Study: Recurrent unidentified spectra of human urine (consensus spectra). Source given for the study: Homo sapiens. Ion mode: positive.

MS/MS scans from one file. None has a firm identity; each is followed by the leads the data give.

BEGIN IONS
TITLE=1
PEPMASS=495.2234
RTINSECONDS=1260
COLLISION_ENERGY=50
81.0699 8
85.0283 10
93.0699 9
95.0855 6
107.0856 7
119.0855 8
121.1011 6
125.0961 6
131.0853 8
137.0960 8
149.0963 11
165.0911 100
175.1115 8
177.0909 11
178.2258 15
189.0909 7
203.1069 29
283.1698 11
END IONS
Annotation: The ion is C25H35O10+. This scan alone may not settle the call.
Peaks: 81.0699 C6H9+; 85.0283 C4H5O2+; 93.0699 C7H9+; 95.0855 C7H11+; 107.0856 C8H11+; 119.0855 C9H11+; 121.1011 C9H13+; 125.0961 C8H13O+; 131.0853 C10H11+; 137.0960 C9H13O+; 149.0963 C10H13O+; 165.0911 C10H13O2+; 175.1115 C12H15O+; 177.0909 C11H13O2+; 189.0909 C12H13O2+; 203.1069 C13H15O2+; 283.1698 C19H23O2+

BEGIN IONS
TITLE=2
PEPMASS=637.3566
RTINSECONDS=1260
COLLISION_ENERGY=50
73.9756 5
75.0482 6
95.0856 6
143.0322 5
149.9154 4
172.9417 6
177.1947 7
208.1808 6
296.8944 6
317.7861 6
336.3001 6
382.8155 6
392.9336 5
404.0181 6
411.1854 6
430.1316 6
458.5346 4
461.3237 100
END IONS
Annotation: Tentative composition C32H54NaO11+. This scan alone may not settle the call.
Peaks: 95.0856 C7H11+; 143.0322 C4H8NaO4+; 411.1854 C15H32NaO11+; 461.3237 C26H46NaO5+

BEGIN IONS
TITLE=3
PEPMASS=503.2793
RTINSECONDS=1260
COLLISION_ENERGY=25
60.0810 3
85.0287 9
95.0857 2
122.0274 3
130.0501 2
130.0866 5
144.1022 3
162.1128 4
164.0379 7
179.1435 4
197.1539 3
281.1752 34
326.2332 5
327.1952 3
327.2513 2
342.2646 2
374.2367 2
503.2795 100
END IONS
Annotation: Low-mass fragments fit 162.1128 C7H16NO3+, 144.1022 C7H14NO2+, 130.0866 C6H12NO2+, 130.0501 C5H8NO3+, 85.0287 C4H5O2+, 60.0810 C3H10N+. Ranked ion formulas (unconfirmed): C24H43N2O7S+, score 0.29.

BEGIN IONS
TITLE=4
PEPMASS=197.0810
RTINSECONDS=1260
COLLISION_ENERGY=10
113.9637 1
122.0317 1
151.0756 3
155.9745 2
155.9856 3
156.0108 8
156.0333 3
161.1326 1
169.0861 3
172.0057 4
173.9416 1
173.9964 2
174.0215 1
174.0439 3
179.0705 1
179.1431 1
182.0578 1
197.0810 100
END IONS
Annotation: C10H13O4+; most likely C10H12O4 as [M+H]+. No structure assigned.

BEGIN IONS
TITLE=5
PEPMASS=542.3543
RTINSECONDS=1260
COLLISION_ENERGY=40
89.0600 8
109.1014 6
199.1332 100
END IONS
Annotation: C25H52NO11+; most likely C25H48O11 as [M+NH4]+. No structure assigned.
Peaks: 89.0600 C4H9O2+; 109.1014 C8H13+; 199.1332 C11H19O3+

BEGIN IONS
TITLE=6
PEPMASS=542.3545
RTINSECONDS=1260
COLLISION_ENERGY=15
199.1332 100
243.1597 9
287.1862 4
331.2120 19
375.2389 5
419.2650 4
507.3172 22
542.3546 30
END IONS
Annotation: Tentative composition C25H52NO11+.
Peaks: 199.1332 C11H19O3+; 243.1597 C13H23O4+; 507.3172 C25H47O10+ (H2O + NH3 lost); 542.3546 precursor

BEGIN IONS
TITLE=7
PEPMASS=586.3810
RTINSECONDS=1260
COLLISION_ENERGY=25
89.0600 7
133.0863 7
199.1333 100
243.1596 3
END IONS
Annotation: C27H56NO12+; most likely C27H52O12 as [M+NH4]+. No structure assigned.
Peaks: 89.0600 C4H9O2+; 133.0863 C6H13O3+; 199.1333 C11H19O3+

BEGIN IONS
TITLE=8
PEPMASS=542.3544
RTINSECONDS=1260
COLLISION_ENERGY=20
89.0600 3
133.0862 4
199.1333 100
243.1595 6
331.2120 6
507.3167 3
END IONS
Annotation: C25H52NO11+; most likely C25H48O11 as [M+NH4]+. No structure assigned.
Peaks: 199.1333 C11H19O3+; 243.1595 C13H23O4+

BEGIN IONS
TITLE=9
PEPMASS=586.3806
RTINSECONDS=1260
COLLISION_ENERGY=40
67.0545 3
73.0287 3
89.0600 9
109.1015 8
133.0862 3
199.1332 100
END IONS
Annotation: C27H56NO12+; most likely C27H52O12 as [M+NH4]+. No structure assigned.
Peaks: 89.0600 C4H9O2+; 109.1015 C8H13+; 199.1332 C11H19O3+

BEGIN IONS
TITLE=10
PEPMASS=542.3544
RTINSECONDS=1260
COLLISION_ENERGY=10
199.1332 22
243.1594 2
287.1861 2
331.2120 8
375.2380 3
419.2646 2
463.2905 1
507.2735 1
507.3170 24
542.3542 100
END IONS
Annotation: Tentative composition C25H52NO11+. This scan alone may not settle the call.
Peaks: 199.1332 C11H19O3+; 243.1594 C13H23O4+; 287.1861 C15H27O5+; 463.2905 C23H43O9+ (C2H9NO2 lost); 507.3170 C25H47O10+ (H2O + NH3 lost); 542.3542 precursor

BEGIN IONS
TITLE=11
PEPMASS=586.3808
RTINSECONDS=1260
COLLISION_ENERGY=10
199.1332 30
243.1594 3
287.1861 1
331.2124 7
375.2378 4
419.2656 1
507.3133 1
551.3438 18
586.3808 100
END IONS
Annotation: C27H56NO12+; most likely C27H52O12 as [M+NH4]+. No structure assigned. This scan alone may not settle the call.
Peaks: 199.1332 C11H19O3+; 243.1594 C13H23O4+; 287.1861 C15H27O5+; 551.3438 C27H51O11+ (H2O + NH3 lost); 586.3808 precursor

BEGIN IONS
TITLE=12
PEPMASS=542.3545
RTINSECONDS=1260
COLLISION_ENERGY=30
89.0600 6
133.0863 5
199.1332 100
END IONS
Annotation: C25H52NO11+; most likely C25H48O11 as [M+NH4]+. No structure assigned.
Peaks: 89.0600 C4H9O2+; 133.0863 C6H13O3+; 199.1332 C11H19O3+

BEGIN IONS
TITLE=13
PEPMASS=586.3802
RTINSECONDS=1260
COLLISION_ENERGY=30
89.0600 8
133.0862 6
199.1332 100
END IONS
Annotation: C27H56NO12+; most likely C27H52O12 as [M+NH4]+. No structure assigned.
Peaks: 89.0600 C4H9O2+; 133.0862 C6H13O3+; 199.1332 C11H19O3+

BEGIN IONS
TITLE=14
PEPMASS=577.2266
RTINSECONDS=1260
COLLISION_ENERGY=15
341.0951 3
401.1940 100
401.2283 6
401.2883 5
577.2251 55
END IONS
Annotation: Tentative composition C27H38NaO12+.
Peaks: 401.1940 C21H30NaO6+; 577.2251 precursor

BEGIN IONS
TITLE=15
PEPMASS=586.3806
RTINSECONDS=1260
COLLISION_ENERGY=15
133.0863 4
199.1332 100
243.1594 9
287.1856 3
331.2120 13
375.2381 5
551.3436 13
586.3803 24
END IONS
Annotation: C27H56NO12+; most likely C27H52O12 as [M+NH4]+. No structure assigned. This scan alone may not settle the call.
Peaks: 199.1332 C11H19O3+; 243.1594 C13H23O4+; 551.3436 C27H51O11+ (H2O + NH3 lost); 586.3803 precursor

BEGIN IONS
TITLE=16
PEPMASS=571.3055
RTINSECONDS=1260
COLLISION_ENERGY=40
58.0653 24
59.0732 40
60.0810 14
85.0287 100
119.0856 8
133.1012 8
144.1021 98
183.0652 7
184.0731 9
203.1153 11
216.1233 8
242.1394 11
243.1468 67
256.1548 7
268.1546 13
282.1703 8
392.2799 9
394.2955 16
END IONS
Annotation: Tentative composition C28H47N2O8S+.
Peaks: 58.0653 C3H8N+; 60.0810 C3H10N+; 85.0287 C4H5O2+; 119.0856 C9H11+; 133.1012 C10H13+; 144.1021 C7H14NO2+; 183.0652 C9H11O4+; 216.1233 C10H18NO4+; 242.1394 C12H20NO4+; 256.1548 C13H22NO4+; 268.1546 C14H22NO4+; 282.1703 C15H24NO4+; 392.2799 C23H38NO4+; 394.2955 C23H40NO4+

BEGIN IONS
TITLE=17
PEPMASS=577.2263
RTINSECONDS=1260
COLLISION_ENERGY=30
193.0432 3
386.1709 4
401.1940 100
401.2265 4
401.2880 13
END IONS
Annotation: Tentative composition C27H38NaO12+.
Peaks: 401.1940 C21H30NaO6+

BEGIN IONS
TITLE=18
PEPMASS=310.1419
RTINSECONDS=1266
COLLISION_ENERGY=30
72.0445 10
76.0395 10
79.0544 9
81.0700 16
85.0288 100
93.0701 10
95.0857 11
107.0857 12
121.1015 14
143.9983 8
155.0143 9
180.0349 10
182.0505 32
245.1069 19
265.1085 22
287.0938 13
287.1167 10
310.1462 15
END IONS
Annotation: Low-mass fragments fit 121.1015 C9H13+, 107.0857 C8H11+, 95.0857 C7H11+, 93.0701 C7H9+, 85.0288 C4H5O2+, 81.0700 C6H9+, 79.0544 C6H7+, 76.0395 C2H6NO2+, 72.0445 C3H6NO+.

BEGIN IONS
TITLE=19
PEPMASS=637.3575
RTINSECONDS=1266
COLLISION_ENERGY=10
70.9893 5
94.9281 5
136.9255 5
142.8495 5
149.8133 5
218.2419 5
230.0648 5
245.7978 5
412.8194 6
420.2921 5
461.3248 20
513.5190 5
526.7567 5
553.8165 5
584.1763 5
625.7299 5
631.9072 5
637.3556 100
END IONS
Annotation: Tentative composition C32H54NaO11+. This scan alone may not settle the call.

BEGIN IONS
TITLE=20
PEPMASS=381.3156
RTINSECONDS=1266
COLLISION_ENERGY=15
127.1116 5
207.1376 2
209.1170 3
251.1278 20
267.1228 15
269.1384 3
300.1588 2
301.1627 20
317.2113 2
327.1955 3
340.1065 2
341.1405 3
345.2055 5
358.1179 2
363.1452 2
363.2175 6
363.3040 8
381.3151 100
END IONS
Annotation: Tentative composition C27H41O+. This scan alone may not settle the call.

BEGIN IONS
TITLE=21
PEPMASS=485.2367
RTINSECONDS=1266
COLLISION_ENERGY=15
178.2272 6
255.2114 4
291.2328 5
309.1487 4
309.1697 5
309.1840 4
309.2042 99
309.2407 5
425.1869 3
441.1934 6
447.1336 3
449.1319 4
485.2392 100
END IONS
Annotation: C22H38NaO10+; most likely C22H38O10 as [M+Na]+. No structure assigned. This scan alone may not settle the call.
Peaks: 291.2328 C19H31O2+; 309.1697 C17H25O5+; 309.2042 C16H30NaO4+; 309.2407 C17H34NaO3+; 485.2392 precursor

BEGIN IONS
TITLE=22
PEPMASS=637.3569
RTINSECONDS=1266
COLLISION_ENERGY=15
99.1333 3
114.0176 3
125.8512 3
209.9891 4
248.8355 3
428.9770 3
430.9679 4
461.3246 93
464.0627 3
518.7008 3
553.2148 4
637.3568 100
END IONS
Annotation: Tentative composition C32H54NaO11+. This scan alone may not settle the call.
Peaks: 461.3246 C26H46NaO5+; 637.3568 precursor

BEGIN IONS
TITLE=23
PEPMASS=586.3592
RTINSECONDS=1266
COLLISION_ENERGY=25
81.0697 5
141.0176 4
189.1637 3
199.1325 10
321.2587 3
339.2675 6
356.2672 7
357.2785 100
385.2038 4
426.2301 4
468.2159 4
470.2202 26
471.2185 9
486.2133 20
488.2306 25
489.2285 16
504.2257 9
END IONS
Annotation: C30H52NO10+; most likely C30H48O10 as [M+NH4]+. No structure assigned. Likely class: Steroids and steroid derivatives.
Peaks: 81.0697 C6H9+; 199.1325 C11H19O3+; 357.2785 C24H37O2+
Chance of each structure for C30H48O10 [M+NH4]+: chenodeoxycholoyl-24-O-(beta-glucuronate), CC(CCC(=O)OC1OC(C(=O)O)C(O)C(O)C1O)C1CCC2C3C(O)CC4CC(O)CCC4(C)C3CCC12C: 0.20; deoxycholoyl-24-O-(beta-glucuronate), CC(CCC(=O)OC1OC(C(=O)O)C(O)C(O)C1O)C1CCC2C3CCC4CC(O)CCC4(C)C3CC(O)C12C: 0.16; CC(CCC(=O)O)C1CCC2C3C(O)CC4CC(OC5OC(C(=O)O)C(O)C(O)C5O)CCC4(C)C3CCC12C: 0.12; deoxycholic acid 3-glucuronide, CC(CCC(=O)O)C1CCC2C3CCC4CC(OC5OC(C(=O)O)C(O)C(O)C5O)CCC4(C)C3CC(O)C12C: 0.07; other: 0.45

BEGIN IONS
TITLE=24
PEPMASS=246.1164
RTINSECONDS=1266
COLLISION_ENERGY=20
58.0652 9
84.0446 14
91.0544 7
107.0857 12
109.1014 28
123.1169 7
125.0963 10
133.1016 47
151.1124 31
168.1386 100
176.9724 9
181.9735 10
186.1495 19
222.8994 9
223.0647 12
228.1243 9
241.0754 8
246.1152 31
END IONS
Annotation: Low-mass fragments fit 168.1386 C10H18NO+, 151.1124 C10H15O+, 125.0963 C8H13O+, 123.1169 C9H15+, 109.1014 C8H13+, 107.0857 C8H11+, 84.0446 C4H6NO+, 58.0652 C3H8N+. Ranked ion formulas (unconfirmed): C11H20NO3S+, score 0.31.

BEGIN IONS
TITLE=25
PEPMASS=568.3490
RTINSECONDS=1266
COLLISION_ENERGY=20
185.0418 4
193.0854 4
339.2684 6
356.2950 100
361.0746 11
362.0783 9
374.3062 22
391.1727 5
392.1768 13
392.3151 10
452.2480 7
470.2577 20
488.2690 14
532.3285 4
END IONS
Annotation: C30H50NO9+; most likely C30H49NO9 as [M+H]+. No structure assigned. Likely class: Steroids and steroid derivatives. This scan alone may not settle the call.
Peaks: 193.0854 C11H13O3+; 339.2684 C24H35O+; 356.2950 C24H38NO+; 374.3062 C24H40NO2+; 532.3285 C30H46NO7+ (2 H2O lost)
Chance of each structure for C30H49NO9 [M+H]+: CC(CCC(N)=O)C1CCC2C3CCC4CC(OC5OC(C(=O)O)C(O)C(O)C5O)CCC4(C)C3CC(O)C12C (in silico): 0.16; other: 0.84
